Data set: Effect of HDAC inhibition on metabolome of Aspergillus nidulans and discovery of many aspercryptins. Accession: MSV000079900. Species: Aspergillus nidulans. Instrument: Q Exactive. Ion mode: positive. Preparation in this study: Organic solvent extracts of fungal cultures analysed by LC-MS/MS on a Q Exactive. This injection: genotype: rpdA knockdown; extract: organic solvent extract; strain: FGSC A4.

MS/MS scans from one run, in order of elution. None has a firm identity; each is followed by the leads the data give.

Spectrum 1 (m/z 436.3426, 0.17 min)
57.0708 56 "C4H9+"
71.0863 203 "C5H11+"
98.9847 104
149.0234 999 "C8H5O3+"
157.0836 180
167.0340 238 "C8H7O4+"
Annotation: Ion C26H46NO4+, likely [M+NH4]+ of C26H42O4; structure open. Class: Benzene and substituted derivatives. Estimated probability 0.91.
Candidates for C26H42O4 [M+NH4]+, with the chance of each: Dinonyl phthalate, CCCCCCCCCOC(=O)c1ccccc1C(=O)OCCCCCCCCC (0.11); Octyl decyl phthalate, CCCCCCCCCCOC(=O)c1ccccc1C(=O)OCCCCCCCC (0.05); 1-O-heptyl 2-O-undecyl benzene-1,2-dicarboxylate, CCCCCCCCCCCOC(=O)c1ccccc1C(=O)OCCCCCCC (0.04); bis(2-ethylheptyl) benzene-1,2-dicarboxylate, CCCCCC(CC)COC(=O)c1ccccc1C(=O)OCC(CC)CCCCC (0.03); something else (0.77)

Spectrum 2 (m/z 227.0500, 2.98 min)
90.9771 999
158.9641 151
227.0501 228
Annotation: Candidate ion formulas, none certain: C7H16O4PS+, score 0.34. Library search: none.

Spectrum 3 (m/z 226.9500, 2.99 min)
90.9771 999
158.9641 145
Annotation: Reads as inorganic or metal-containing ion. Estimated probability 0.65.

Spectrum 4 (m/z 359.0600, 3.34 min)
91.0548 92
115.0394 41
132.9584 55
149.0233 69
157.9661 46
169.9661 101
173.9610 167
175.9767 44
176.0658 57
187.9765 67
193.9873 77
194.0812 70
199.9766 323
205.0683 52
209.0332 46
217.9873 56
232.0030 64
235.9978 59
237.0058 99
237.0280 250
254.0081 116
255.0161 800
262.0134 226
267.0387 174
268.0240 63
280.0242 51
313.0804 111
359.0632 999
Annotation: Small ions: 115.0394 C5H7O3+, 91.0548 C7H7+. No formula scored well. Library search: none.

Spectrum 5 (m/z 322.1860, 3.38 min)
84.0814 88
100.1124 42
140.0683 78
142.9480 184
149.0233 417 "C8H5O3+ (loss of C6H23NO4)"
151.0391 58 "C8H7O3+ (loss of C6H21NO4)"
157.0495 999 "C7H9O4+ (loss of C7H19NO3)"
194.9950 66
199.9767 64
200.9744 108
202.0599 155
203.0914 457 "C9H15O5+ (loss of C5H13NO2)"
206.1036 42 "C8H16NO5+ (loss of C6H12O2)"
253.0464 89
268.0249 72
281.0746 100
308.8997 115
Annotation: Ion C14H28NO7+, likely [M+NH4]+ of C14H24O7; structure open. Estimated probability 0.80.

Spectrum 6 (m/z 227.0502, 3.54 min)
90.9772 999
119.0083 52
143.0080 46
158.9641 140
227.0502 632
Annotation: Candidate ion formulas, none certain: C7H16O4PS+, score 0.36. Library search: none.

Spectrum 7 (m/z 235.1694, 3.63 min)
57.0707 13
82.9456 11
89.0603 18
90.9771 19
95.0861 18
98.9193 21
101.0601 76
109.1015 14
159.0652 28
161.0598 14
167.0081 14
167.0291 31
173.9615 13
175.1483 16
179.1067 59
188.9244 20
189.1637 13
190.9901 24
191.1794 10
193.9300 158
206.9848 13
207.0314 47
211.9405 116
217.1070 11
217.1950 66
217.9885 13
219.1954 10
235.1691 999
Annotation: Ion formula probably C15H23O2+.

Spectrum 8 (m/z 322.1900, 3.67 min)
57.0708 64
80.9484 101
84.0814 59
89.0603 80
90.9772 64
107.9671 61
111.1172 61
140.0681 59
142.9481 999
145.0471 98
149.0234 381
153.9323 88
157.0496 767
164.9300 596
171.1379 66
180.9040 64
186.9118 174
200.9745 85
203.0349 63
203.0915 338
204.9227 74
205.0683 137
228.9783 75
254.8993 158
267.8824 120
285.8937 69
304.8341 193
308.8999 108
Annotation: Small ions: 111.1172 C8H15+, 89.0603 C4H9O2+, 84.0814 C5H10N+, 57.0708 C4H9+. No formula scored well. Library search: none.

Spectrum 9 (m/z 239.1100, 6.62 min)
59.0500 257 "C3H7O+ (loss of C10H12OS)"
89.0603 107
91.0548 351 "C7H7+ (loss of C6H12O2S)"
95.0861 50 "C7H11+ (loss of C6H8O2S)"
105.0339 419 "C7H5O+ (loss of C6H14OS)"
109.1016 43 "C8H13+ (loss of C5H6O2S)"
133.0860 72
149.0598 56 "C9H9O2+ (loss of C4H10S)"
163.0754 999 "C10H11O2+ (loss of C3H8S)"
164.0787 45
195.1228 64
239.1062 99
Annotation: Ion formula probably C13H19O2S+. Estimated probability 0.58.

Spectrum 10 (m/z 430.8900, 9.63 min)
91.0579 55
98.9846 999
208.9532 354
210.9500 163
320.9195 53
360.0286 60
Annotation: Reads as inorganic or metal-containing ion. Estimated probability 0.80.

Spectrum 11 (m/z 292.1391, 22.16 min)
57.0706 229 "C4H9+"
71.0863 315 "C5H11+"
74.0972 106
81.0706 114 "C6H9+"
85.1017 410 "C6H13+"
89.0603 999 "C4H9O2+"
95.0860 330 "C7H11+ (loss of C5H11NO7)"
100.1125 103
101.0602 603 "C5H9O2+ (loss of C7H13NO5)"
107.0706 720 "C4H11O3+ (loss of C8H11NO4)"
109.1016 218 "C8H13+ (loss of C4H9NO7)"
120.0573 289 "C8H8O+•"
123.0444 114 "C7H7O2+ (loss of C5H15NO5)"
123.1172 109 "C9H15+ (loss of C3H7NO7)"
125.0234 122 "C6H5O3+ (loss of C6H17NO4)"
133.0860 114 "C6H13O3+ (loss of C6H9NO4)"
149.0233 96 "C8H5O3+ (loss of C4H17NO4)"
151.0965 279 "C6H15O4+ (loss of C6H7NO3)"
152.0471 256 "C8H8O3+•"
153.0186 124 "C7H5O4+ (loss of C5H17NO3)"
178.0988 256 "C11H14O2+•"
185.1540 111 "C11H21O2+ (loss of CHNO5)"
218.0810 107
219.0653 568
237.1125 249
249.1848 207
251.1640 389
273.2211 226
Annotation: Ion formula probably C12H22NO7+. Estimated probability 0.79.

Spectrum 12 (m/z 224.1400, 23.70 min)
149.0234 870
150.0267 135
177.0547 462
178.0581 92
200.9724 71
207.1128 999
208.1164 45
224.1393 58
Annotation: Ion formula probably C11H18N3O2+. Another ion of the same compound would help confirm this. Much of the strong signal is not assigned to this ion.

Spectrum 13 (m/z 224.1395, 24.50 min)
149.0234 265
150.0267 41
177.0547 134
207.1127 999 "C11H15N2O2+ (loss of NH3)"
208.1163 43
224.1393 65 "C11H18N3O2+ precursor"
Annotation: Ion formula probably C11H18N3O2+. Another ion of the same compound would help confirm this. Estimated probability 0.81.

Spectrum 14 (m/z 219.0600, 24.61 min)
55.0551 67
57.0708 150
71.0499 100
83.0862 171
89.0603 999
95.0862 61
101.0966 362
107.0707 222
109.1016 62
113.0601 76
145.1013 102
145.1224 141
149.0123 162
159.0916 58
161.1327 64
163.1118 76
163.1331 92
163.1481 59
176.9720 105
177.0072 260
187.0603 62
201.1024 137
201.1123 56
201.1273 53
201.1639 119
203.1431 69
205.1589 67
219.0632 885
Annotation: Ion formula probably C10H12NaO4+.

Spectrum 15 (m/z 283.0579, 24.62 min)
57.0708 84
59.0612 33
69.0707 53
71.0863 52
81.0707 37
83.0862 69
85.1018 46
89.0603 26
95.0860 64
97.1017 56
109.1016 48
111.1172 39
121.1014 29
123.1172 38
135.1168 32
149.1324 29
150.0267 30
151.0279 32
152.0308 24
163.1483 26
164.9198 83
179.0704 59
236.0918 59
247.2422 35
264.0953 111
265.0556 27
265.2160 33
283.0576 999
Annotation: Small ions: 97.1017 C7H13+, 95.0860 C7H11+, 89.0603 C4H9O2+, 85.1018 C6H13+, 83.0862 C6H11+, 81.0707 C6H9+, 71.0863 C5H11+, 69.0707 C5H9+, 59.0612 C2H7N2+, 57.0708 C4H9+. No formula scored well. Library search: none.
